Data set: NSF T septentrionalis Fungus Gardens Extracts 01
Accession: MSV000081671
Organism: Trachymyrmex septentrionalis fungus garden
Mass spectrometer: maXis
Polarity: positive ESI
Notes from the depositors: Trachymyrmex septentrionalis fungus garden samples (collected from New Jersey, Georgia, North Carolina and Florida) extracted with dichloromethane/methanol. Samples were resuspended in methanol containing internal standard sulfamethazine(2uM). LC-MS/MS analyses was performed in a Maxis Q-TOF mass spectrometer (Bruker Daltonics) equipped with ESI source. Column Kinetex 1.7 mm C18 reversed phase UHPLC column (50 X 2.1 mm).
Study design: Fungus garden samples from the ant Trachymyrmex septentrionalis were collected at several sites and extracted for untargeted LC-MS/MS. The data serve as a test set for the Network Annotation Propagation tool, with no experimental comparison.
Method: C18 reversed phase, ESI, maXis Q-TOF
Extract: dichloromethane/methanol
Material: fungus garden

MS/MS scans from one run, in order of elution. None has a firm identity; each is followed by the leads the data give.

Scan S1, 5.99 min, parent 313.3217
Major (>20%): 268.264 [C17H34NO+ (loss of C2H7N)]; 269.266
Minor (<20%): 211.205 [C14H27O+ (loss of C5H14N2)]; 270.272; 313.318 [C19H41N2O+ (precursor)]; 241.147; 272.164; 258.057; 240.952; 205.112; 261.801; 229.217
Interpretation: Likely formula C19H40N2O ([M+H]+, ion C19H41N2O+). A better scan would help confirm this. (p = 0.84).
Candidates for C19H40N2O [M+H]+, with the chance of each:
N-[3-(dimethylamino)propyl]tetradecanamide, CCCCCCCCCCCCCC(=O)NCCCN(C)C: 38%
none of these: 62%

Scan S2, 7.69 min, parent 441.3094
Major (>20%): 188.071 [C11H10NO2+]
Minor (<20%): 283.047; 374.103; 273.268; 275.039; 249.199; 237.212; 361.278; 205.094; 256.131; 189.071; 188.112; 188.128; 381.220; 353.251; 416.186; 417.150
Interpretation: Likely formula C27H40N2O3 ([M+H]+, ion C27H41N2O3+). (p = 0.81)

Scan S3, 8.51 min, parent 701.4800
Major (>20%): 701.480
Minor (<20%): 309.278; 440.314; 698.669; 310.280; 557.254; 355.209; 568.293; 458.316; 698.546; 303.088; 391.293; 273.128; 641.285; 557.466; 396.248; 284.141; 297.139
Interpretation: Ion formula C36H70NaO11+; adduct and structure open. This ion alone may not settle the call.

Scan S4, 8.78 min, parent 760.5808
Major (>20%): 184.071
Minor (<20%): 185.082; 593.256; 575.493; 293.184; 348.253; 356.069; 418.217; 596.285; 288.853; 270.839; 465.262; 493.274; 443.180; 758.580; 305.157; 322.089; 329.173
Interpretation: Ion formula C42H83NO8P+; adduct and structure open. A better scan would help confirm this.

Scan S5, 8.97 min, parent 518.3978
Major (>20%): 191.143 [C13H19O+]; 351.269 [C25H35O+ (loss of C10H17NO)]
Minor (<20%): 352.271; 353.279; 192.143; 297.181; 251.056; 295.204 [C21H27O+]; 344.043; 320.300; 289.132; 348.683; 330.233; 442.252; 223.203; 365.147; 377.188; 240.178
Interpretation: Likely formula C35H48O2 ([M+NH4]+, ion C35H52NO2+). A better scan would help confirm this. (p = 0.83)

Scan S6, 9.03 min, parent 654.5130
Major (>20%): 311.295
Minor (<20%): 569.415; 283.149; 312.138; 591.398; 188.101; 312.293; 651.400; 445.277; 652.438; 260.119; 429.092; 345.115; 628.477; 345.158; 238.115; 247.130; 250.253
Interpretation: Ion formula C34H72NO10+; adduct and structure open. A better scan would help confirm this.

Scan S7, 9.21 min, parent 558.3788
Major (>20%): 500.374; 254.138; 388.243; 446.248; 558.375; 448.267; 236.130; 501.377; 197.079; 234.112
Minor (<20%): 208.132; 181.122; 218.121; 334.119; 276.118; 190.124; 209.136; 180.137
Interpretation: No formula scored well. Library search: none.

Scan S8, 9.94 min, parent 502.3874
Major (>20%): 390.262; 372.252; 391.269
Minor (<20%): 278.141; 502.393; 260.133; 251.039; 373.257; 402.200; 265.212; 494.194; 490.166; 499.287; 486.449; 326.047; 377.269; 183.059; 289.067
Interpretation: Ion formula probably C31H52NO4+.

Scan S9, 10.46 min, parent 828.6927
Major (>20%): 309.279 [C20H37O2+]; 310.283
Minor (<20%): 826.604; 825.584; 334.167; 769.547; 319.094; 768.553; 661.444; 658.496
Interpretation: Ion formula probably C48H94NO9+. This ion alone may not settle the call. (p = 0.60)

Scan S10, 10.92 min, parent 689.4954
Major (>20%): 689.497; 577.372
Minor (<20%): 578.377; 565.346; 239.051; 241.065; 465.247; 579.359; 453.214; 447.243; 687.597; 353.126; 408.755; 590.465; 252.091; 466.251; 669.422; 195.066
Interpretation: Ranked ion formulas (unconfirmed): C39H70NaO8+ (56% of fragment height). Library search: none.

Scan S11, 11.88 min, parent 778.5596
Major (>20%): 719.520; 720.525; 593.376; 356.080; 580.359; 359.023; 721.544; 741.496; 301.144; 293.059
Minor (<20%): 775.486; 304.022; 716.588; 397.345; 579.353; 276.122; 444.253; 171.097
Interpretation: Ion formula probably C41H81NO10P+. A better scan would help confirm this.

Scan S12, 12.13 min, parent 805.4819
Major (>20%): 283.019 [C6H13NaO9P+]
Minor (<20%): 523.473 [C33H63O4+]; 256.959; 226.950; 805.477 [C39H75NaO13P+ (precursor)]; 545.455; 524.472; 717.436; 326.896; 362.943; 218.922; 377.863; 270.977; 411.905; 563.469; 739.457; 265.010; 802.594
Interpretation: Likely the lipid PI 30:0 (C39H75O13P, [M+Na]+). (p = 0.82)
